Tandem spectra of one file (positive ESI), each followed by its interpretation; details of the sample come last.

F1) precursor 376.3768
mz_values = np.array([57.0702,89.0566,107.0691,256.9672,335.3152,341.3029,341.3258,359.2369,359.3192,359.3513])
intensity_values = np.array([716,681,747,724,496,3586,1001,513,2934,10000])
By mass alone: 107.0691 C4H11O3+, 57.0702 C4H9+. Formula: undetermined. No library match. tR 4.9 min.

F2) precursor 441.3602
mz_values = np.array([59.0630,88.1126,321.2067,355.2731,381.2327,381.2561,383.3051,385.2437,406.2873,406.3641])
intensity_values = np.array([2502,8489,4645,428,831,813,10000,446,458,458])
By mass alone: 88.1126 C5H14N+. Ranked ion formulas (unconfirmed): C27H45N4O+ (39% of fragment height). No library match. tR 2.7 min.

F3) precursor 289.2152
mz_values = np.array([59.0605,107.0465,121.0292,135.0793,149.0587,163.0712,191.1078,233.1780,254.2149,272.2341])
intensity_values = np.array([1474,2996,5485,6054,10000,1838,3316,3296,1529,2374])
By mass alone: 59.0605 C2H7N2+. Formula: undetermined. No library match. tR 2.3 min.

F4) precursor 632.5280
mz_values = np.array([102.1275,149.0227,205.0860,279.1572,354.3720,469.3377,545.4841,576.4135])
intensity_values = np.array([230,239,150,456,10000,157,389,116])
Ranked ion formulas (unconfirmed): C39H70NO5+ (79% of fragment height). If C39H70NO5+: peaks explained: 354.3720 C23H48NO+, 279.1572 C16H23O4+. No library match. tR 5.6 min.

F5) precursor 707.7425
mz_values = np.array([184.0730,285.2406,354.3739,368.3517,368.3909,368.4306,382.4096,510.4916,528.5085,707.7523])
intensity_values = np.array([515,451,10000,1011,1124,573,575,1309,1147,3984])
The ion at 354.3739 would be the monomer if this is a proton-bound dimer. Ranked ion formulas (unconfirmed): C46H95N2O2+ (42% of fragment height). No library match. tR 5.6 min.

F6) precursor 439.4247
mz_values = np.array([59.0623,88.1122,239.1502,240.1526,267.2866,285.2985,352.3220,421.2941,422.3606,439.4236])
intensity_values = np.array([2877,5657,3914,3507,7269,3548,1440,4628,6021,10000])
By mass alone: 88.1122 C5H14N+. Formula: undetermined. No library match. tR 2.1 min.

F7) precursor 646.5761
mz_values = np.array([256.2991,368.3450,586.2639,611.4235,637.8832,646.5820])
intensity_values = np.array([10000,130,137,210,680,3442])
Ranked ion formulas (unconfirmed): C41H76NO4+ (68% of fragment height). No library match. tR 3.0 min.

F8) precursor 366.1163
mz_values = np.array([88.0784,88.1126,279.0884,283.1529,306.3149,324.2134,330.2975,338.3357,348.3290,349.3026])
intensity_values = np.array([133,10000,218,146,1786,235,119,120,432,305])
By mass alone: 88.1126 C5H14N+. Ranked ion formulas (unconfirmed): C21H20NO3S+ (40% of fragment height). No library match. tR 3.2 min.

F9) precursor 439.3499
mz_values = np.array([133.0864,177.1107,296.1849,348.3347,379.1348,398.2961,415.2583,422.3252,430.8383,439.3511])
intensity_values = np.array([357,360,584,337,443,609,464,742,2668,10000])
By mass alone: 133.0864 C6H13O3+. Formula: undetermined. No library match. tR 3.9 min.

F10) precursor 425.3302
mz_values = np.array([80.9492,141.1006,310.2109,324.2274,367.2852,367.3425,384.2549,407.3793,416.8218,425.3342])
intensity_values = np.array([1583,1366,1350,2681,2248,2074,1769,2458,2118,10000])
Formula: undetermined. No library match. tR 3.1 min.

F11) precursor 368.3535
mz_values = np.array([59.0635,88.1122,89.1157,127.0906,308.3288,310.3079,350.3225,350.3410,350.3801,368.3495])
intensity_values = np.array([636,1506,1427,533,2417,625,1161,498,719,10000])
Neutral losses: H2O to 350.3410. Tentative composition C23H46NO2+. tR 3.4 min.

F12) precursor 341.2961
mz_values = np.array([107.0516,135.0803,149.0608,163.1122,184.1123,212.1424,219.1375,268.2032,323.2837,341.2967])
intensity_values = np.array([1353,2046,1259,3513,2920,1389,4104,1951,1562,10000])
Neutral losses: H2O to 323.2837. Formula: undetermined. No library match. tR 1.6 min.

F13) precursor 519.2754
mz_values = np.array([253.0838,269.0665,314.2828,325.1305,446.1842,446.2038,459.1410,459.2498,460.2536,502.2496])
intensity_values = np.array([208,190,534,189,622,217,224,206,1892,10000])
Formula: undetermined. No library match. tR 1.5 min.

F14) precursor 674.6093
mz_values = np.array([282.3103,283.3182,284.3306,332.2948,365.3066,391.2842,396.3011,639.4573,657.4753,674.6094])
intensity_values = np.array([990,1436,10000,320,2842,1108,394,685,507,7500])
Ranked ion formulas (unconfirmed): C43H80NO4+ (50% of fragment height). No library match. tR 3.5 min.

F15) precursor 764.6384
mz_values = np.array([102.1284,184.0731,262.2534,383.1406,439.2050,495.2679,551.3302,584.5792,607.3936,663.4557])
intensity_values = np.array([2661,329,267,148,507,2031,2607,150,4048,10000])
Tentative composition C44H87NNaO7+. This ion alone may not settle the call. Some main peaks are unassigned, so the spectrum may be mixed. tR 7.6 min.

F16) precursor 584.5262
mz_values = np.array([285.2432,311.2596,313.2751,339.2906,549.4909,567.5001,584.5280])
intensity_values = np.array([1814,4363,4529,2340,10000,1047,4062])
Composition C35H70NO5+; not identified further. Class: Glycerolipids. tR 7.4 min.

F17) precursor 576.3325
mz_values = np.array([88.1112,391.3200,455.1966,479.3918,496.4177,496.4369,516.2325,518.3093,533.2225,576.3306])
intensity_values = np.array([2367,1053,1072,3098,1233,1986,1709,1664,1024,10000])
By mass alone: 88.1112 C5H14N+. Formula: undetermined. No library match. tR 1.5 min.

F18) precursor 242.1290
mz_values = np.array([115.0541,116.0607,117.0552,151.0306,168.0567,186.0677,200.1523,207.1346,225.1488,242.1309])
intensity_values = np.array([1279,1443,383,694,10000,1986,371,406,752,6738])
By mass alone: 115.0541 C9H7+. Ranked ion formulas (unconfirmed): C14H16N3O+ (30% of fragment height). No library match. tR 0.5 min.

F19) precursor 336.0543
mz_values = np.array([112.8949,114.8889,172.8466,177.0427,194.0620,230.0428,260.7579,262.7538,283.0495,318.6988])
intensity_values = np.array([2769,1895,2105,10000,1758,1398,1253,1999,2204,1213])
Reads as inorganic or metal-containing ion. A better scan would help confirm this. tR 0.4 min.

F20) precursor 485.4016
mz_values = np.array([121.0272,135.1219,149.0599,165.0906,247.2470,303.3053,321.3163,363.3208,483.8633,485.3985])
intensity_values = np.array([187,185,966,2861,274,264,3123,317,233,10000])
Assigned ions: 321.3163 C22H41O+, 303.3053 C22H39+, 165.0906 C10H13O2+, 149.0599 C9H9O2+. Tentative composition C32H53O3+. tR 6.0 min.

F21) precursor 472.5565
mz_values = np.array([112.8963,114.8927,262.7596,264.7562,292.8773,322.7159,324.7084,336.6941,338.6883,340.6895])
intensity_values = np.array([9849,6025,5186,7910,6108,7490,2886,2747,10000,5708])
Reads as inorganic or metal-containing ion. A better scan would help confirm this. tR 0.4 min.

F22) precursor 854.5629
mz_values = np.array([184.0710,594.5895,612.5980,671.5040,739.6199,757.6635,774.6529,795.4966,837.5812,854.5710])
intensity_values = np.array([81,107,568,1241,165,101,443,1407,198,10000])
C48H82NNaO8P+; most likely C48H82NO8P as [M+Na]+. No structure assigned. Class: Glycerophospholipids. A better scan would help confirm this. tR 6.3 min.

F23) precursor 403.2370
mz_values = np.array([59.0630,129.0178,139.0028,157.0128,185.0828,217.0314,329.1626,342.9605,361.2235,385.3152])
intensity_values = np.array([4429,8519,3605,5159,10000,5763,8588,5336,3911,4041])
Neutral losses: C2H2O to 361.2235. Fragments: 361.2235 C22H30N2NaO+, 329.1626 C20H22N2NaO+. [M+Na]+ of C24H32N2O2; probably COc1ccc(N2CCN(c3c(C)c(C)c4c(c3C)CC(C)(C)O4)CC2)cc1 or a near isomer. tR 1.5 min.
Candidates for C24H32N2O2 [M+Na]+, with the chance of each: COc1ccc(N2CCN(c3c(C)c(C)c4c(c3C)CC(C)(C)O4)CC2)cc1 0.44 | other 0.56

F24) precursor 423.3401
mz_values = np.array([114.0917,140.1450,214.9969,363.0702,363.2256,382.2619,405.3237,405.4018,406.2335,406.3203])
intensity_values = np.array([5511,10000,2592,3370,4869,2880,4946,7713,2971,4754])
By mass alone: 114.0917 C6H12NO+. Formula: undetermined. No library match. tR 3.7 min.

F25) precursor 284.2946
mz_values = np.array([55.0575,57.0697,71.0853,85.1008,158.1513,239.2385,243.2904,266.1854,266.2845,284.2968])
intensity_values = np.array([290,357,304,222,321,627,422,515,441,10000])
By mass alone: 85.1008 C6H13+, 71.0853 C5H11+, 57.0697 C4H9+. Formula: undetermined. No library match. tR 2.2 min.

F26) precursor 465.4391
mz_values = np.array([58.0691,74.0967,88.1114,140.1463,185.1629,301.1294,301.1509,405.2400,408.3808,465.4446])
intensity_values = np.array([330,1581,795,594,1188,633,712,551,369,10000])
By mass alone: 88.1114 C5H14N+, 74.0967 C4H12N+. Formula: undetermined. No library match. tR 3.8 min.

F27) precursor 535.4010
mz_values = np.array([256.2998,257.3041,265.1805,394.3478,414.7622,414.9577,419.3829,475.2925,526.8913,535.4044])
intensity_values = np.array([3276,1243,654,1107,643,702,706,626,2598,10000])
Formula: undetermined. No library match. tR 2.8 min.

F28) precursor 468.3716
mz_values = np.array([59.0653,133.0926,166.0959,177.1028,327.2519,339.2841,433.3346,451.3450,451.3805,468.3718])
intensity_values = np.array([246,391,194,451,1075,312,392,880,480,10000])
Neutral losses: NH3 to 451.3450, H2O + NH3 to 433.3346. Formula: undetermined. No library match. tR 1.5 min.

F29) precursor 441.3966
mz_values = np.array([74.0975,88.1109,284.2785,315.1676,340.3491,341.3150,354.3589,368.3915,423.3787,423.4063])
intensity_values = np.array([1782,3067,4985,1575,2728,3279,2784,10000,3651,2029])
By mass alone: 88.1109 C5H14N+. Formula: undetermined. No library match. tR 5.2 min.

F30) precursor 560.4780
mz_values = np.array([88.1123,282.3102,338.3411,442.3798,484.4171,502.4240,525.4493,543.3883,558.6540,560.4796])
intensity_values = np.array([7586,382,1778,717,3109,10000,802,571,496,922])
By mass alone: 88.1123 C5H14N+. Ranked ion formulas (unconfirmed): C34H62N3O3+ (70% of fragment height). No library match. tR 4.8 min.

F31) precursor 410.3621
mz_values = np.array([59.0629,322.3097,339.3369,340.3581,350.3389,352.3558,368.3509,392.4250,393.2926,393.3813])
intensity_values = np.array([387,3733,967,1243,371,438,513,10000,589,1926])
Fragments: 368.3509 C23H46NO2+, 340.3581 C22H46NO+, 322.3097 C21H40NO+. Tentative composition C25H48NO3+. tR 5.3 min.

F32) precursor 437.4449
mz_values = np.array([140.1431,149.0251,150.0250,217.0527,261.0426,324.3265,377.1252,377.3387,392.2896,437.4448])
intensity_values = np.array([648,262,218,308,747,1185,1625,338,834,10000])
By mass alone: 140.1431 C9H18N+. Formula: undetermined. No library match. tR 4.2 min.

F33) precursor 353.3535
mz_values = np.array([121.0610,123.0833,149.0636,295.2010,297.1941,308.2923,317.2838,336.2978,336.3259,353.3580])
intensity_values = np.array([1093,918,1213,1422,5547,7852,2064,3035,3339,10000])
Neutral losses: NH3 to 336.3259. Tentative composition C22H45N2O+. tR 2.5 min.

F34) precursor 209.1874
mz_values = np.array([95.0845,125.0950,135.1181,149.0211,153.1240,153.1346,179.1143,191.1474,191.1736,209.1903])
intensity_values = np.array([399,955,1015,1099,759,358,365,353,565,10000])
Neutral losses: C4H8 to 153.1240. By mass alone: 95.0845 C7H11+. Formula: undetermined. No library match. tR 0.8 min.

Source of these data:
Source: Mus musculus
Run details: time: 24 weeks of age; material: dorsal root ganglia; treatment: high-fat diet plus streptozotocin, diet reversed to control; strain: C57BL/6
Data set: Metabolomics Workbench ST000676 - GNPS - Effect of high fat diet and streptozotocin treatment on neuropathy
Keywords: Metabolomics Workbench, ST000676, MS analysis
